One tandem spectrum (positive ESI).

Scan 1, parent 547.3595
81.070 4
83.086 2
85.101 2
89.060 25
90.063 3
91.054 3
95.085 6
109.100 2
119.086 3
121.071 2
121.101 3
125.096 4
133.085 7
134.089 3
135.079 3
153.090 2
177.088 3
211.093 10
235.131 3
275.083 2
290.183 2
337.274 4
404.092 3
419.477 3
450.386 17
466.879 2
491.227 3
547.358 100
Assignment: Ion formula probably C30H52NaO7+. It comes off at 447 s.
Peak formulas, by exact mass: 547.358: C30H52NaO7+ precursor | 337.274: C21H37O3+ | 235.131: C12H20NaO3+ | 177.088: C9H14NaO2+ | 153.090: C9H13O2+ | 119.086: C9H11+ | 109.100: C8H13+ | 95.085: C7H11+ | 91.054: C7H7+ | 85.101: C6H13+ | 83.086: C6H11+ | 81.070: C6H9+

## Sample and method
Source given for the study: Homo sapiens
Acquired on: Q Exactive
Preparation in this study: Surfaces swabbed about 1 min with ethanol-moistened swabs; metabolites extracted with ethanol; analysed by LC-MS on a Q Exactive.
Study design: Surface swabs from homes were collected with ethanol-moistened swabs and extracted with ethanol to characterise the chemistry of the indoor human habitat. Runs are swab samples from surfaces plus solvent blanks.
Extract: ethanol
Material: surface swab
Setting: house
Title: Homechem LCMS data
MassIVE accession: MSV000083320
